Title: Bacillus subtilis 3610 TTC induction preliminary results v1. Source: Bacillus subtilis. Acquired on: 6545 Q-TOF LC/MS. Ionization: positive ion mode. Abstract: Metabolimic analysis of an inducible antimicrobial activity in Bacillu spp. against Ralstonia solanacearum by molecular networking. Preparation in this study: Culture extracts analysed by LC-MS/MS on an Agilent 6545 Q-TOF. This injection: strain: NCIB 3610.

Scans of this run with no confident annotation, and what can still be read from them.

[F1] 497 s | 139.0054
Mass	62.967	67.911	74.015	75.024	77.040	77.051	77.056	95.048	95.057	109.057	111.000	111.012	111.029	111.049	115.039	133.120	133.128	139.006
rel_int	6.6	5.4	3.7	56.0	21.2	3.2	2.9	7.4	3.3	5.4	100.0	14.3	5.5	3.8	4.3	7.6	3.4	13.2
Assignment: Ranked ion formulas (unconfirmed): C6H4ClN2+ (score 0.30, explains 33%).

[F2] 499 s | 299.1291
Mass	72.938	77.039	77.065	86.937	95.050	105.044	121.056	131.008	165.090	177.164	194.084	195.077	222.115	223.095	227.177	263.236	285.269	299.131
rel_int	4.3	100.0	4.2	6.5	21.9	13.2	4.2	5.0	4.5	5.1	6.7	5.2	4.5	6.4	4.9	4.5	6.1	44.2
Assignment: Composition C19H15N4+; not identified further. Likely class: Azoles. This scan alone may not settle the call. (p = 0.98).
Peak formulas, by exact mass: 77.039 = C6H5+; 105.044 = C6H5N2+; 299.131 = C19H15N4+ (precursor)

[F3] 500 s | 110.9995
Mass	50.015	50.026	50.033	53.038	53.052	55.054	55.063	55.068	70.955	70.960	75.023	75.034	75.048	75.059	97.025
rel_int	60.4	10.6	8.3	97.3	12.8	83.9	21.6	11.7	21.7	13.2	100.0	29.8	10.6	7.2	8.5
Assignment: Ion formula probably C6H4Cl+. This scan alone may not settle the call. Some main peaks are unassigned, so the spectrum may be mixed.

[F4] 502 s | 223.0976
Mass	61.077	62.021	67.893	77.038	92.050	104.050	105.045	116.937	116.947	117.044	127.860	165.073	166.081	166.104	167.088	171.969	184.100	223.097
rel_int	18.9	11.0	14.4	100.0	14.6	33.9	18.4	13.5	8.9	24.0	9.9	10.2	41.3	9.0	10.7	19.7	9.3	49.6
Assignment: Likely formula C13H10N4 ([M+H]+, ion C13H11N4+). (p = 0.85).
Structure candidates for C13H10N4 [M+H]+, most likely first: triafungin, c1ccc(Cc2nnc3ccncc3n2)cc1: 0.29; none of these: 0.71
Peak formulas, by exact mass: 77.038 = C6H5+; 92.050 = C6H6N+; 104.050 = C7H6N+; 105.045 = C6H5N2+; 117.044 = C7H5N2+; 223.097 = C13H11N4+ (precursor)

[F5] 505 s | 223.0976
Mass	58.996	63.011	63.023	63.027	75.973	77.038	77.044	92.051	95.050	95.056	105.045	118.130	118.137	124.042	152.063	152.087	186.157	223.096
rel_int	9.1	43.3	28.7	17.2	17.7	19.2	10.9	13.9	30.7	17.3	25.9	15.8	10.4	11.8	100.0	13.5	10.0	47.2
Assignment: Ion formula probably C13H11N4+. (p = 0.61).
Structure candidates for C13H10N4 [M+H]+, most likely first: triafungin, c1ccc(Cc2nnc3ccncc3n2)cc1: 0.39; none of these: 0.61
Peak formulas, by exact mass: 63.011 = C4HN+•; 63.023 = C5H3+; 77.038 = C6H5+; 105.045 = C6H5N2+; 223.096 = C13H11N4+ (precursor)

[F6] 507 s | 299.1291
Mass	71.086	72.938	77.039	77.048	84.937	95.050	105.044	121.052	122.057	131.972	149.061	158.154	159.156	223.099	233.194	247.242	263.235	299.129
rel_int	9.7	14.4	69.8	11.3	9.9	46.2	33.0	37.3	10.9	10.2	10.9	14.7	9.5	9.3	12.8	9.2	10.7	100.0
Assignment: Composition C19H15N4+; not identified further.

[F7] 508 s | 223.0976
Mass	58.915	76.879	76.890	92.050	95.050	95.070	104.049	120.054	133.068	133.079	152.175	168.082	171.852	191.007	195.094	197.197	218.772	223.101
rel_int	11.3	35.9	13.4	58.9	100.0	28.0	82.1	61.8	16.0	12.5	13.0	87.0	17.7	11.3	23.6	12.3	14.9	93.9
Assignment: Unknown.

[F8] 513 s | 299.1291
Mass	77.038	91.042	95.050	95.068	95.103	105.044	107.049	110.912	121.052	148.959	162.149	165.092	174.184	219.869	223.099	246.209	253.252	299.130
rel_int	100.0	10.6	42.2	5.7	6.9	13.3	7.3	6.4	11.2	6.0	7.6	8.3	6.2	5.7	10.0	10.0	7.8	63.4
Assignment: Composition C19H15N4+; not identified further. Likely class: Azoles. This scan alone may not settle the call. (p = 0.98).
Peak formulas, by exact mass: 77.038 = C6H5+; 91.042 = C6H5N+•; 105.044 = C6H5N2+; 121.052 = C5H5N4+; 223.099 = C13H11N4+ (loss of C6H4); 299.130 = C19H15N4+ (precursor)
